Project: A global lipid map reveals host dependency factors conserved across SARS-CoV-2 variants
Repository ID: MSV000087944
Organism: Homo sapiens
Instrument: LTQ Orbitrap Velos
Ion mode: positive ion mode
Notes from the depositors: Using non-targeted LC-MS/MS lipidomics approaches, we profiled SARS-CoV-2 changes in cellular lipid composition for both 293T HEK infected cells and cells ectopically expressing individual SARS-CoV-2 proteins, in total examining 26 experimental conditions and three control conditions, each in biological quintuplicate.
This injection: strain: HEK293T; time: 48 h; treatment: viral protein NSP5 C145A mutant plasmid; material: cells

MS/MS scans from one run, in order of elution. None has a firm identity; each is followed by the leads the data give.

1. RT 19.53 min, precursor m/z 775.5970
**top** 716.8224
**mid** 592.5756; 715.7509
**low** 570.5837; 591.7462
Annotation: Tentative composition C42H84N2O8P+. This scan alone may not settle the call. Much of the strong signal is not assigned to this ion.

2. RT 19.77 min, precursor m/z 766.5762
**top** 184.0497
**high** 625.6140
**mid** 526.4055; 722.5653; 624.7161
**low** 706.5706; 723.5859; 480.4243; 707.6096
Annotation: Tentative composition C44H81NO7P+.

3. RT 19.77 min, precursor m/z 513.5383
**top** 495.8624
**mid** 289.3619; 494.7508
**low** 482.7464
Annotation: Likely inorganic or metal-containing ion.

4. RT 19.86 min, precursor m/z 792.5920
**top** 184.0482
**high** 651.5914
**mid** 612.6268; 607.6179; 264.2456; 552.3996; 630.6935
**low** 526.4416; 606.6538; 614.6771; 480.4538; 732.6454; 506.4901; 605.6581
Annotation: Tentative composition C46H83NO7P+. This scan alone may not settle the call.

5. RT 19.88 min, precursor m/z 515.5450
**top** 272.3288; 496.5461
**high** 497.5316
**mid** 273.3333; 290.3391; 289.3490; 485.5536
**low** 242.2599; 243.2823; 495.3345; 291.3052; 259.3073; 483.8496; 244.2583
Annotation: Likely inorganic or metal-containing ion. This scan alone may not settle the call.

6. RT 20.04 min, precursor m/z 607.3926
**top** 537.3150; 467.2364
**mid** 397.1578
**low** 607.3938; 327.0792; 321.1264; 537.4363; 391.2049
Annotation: Likely formula C38H55O4P ([M+H]+, ion C38H56O4P+).
Peaks: m/z 397.1578 C23H26O4P+ | m/z 467.2364 C28H36O4P+ | m/z 537.3150 C33H46O4P+ | m/z 607.3938 precursor
Structure candidates for C38H55O4P [M+H]+, most likely first: CCC(C)(C)c1ccc(OP(=O)(Oc2ccccc2)Oc2ccc(C(C)(C)CC)cc2C(C)(C)CC)c(C(C)(C)CC)c1 (in silico) (0.10) | CCC(C)(C)c1ccc(OP(=O)(Oc2ccc(C(C)(C)CC)cc2)Oc2ccc(C(C)(C)CC)cc2C(C)(C)CC)cc1 (in silico) (0.06) | something else (0.84)

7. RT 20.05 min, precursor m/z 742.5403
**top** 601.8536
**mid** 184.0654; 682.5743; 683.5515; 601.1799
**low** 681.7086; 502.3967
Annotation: Tentative composition C41H77NO8P+. This scan alone may not settle the call. Much of the strong signal is not assigned to this ion.

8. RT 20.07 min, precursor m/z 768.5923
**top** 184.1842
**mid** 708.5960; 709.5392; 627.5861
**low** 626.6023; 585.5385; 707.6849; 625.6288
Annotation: Tentative composition C44H83NO7P+. This scan alone may not settle the call. Much of the strong signal is not assigned to this ion.

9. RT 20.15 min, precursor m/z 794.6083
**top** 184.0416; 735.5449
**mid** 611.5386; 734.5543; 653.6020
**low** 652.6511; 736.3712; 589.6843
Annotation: Tentative composition C46H85NO7P+. This scan alone may not settle the call. Much of the strong signal is not assigned to this ion.

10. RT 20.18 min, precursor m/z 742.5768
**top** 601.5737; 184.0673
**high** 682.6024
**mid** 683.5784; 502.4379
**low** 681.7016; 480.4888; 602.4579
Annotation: Tentative composition C42H81NO7P+. This scan alone may not settle the call.

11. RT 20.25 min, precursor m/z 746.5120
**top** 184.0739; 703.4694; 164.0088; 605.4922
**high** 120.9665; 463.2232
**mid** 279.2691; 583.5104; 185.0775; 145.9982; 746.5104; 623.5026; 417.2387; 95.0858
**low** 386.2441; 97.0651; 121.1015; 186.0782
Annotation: Tentative composition C41H74NNaO7P+.
Peaks: m/z 95.0858 C7H11+ | m/z 97.0651 C6H9O+ | m/z 121.1015 C9H13+ | m/z 145.9982 C2H6NNaO3P+ | m/z 164.0088 C2H8NNaO4P+ | m/z 279.2691 C19H35O+ | m/z 386.2441 C18H38NNaO4P+ | m/z 417.2387 C19H39NaO6P+ | m/z 463.2232 C23H37NaO6P+ | m/z 583.5104 C39H67O3+ | m/z 605.4922 C39H66NaO3+ | m/z 703.4694 C39H69NaO7P+ | m/z 746.5104 precursor

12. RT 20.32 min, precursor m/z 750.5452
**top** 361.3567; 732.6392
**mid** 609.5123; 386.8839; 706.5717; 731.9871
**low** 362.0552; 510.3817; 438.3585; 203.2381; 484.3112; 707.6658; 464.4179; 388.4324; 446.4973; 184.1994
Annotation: Tentative composition C43H77NO7P+. This scan alone may not settle the call.

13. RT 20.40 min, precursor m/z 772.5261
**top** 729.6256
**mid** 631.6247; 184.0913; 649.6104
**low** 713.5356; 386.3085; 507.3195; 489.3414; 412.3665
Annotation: Tentative composition C43H76NNaO7P+. This scan alone may not settle the call. Much of the strong signal is not assigned to this ion.

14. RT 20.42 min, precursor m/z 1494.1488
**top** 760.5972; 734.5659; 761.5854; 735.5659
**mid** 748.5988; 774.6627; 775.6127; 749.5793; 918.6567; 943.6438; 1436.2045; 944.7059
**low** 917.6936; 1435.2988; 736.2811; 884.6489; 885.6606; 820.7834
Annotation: Tentative composition C80H164N2NaO16P2+. This ion alone may not settle the call. Much of the strong signal is not assigned to this ion.

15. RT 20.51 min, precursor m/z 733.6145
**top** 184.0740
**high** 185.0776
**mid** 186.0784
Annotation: Tentative composition C41H84N2O6P+. The selected precursor is its M+2 isotope peak.

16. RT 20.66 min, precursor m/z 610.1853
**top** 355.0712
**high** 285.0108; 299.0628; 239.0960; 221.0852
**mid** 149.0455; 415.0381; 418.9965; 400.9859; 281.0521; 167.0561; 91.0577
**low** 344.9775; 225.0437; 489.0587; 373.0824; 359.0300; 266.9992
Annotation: Likely siloxane background ion.

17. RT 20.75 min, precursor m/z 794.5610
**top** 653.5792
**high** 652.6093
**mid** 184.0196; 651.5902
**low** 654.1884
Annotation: Tentative composition C45H79NO8P+. The selected precursor is its M+2 isotope peak.

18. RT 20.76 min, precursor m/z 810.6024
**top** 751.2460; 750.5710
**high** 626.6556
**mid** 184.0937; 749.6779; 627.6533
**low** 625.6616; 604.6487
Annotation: Tentative composition C46H85NO8P+. Much of the strong signal is not assigned to this ion.

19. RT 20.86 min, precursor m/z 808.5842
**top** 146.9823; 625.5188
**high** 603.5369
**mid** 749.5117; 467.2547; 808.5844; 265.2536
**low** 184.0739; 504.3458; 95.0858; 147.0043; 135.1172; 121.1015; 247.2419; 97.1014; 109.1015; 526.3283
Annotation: Tentatively the lipid PC 36:2 (C44H84NO8P, [M+Na]+). This scan alone may not settle the call.
Peaks: m/z 146.9823 C2H5NaO4P+ | m/z 265.2536 C18H33O+ | m/z 467.2547 C23H41NaO6P+ | m/z 603.5369 C39H71O4+ | m/z 749.5117 C41H75NaO8P+ | m/z 808.5844 precursor

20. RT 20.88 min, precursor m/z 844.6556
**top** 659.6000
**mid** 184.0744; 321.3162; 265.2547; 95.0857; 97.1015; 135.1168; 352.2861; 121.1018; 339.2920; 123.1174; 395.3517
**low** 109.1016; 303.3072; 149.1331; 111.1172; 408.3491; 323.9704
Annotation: Small ions: 135.1168 C10H15+, 123.1174 C9H15+, 121.1018 C9H13+, 97.1015 C7H13+, 95.0857 C7H11+.

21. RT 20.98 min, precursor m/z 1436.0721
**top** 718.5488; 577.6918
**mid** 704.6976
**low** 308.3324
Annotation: Tentative composition C78H153N2O16P2+. This ion alone may not settle the call. Much of the strong signal is not assigned to this ion.

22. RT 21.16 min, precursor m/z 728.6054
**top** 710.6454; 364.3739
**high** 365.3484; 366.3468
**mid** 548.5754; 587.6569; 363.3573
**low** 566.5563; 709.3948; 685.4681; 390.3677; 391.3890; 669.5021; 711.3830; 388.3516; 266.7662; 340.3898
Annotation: The ion is C42H82NO8+. This scan alone may not settle the call. Much of the strong signal is not assigned to this ion.

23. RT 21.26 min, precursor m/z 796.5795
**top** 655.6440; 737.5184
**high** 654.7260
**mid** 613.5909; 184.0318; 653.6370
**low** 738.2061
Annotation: Tentative composition C45H81NO8P+. The selected precursor is its M+2 isotope peak.

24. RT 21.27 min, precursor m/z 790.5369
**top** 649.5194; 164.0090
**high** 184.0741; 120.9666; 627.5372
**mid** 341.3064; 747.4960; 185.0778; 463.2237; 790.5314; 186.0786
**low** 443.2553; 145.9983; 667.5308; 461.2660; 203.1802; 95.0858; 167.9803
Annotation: Tentative composition C43H78NNaO8P+. Likely class: Glycerophospholipids. This scan alone may not settle the call.
Peaks: m/z 164.0090 C2H8NNaO4P+ | m/z 341.3064 C21H41O3+ | m/z 443.2553 C21H41NaO6P+ | m/z 463.2237 C23H37NaO6P+ | m/z 627.5372 C41H71O4+ | m/z 747.4960 C41H73NaO8P+ | m/z 790.5314 precursor

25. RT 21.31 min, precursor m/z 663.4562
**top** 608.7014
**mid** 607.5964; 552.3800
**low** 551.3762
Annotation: The ion is C42H64O4P+. This scan alone may not settle the call. Much of the strong signal is not assigned to this ion.
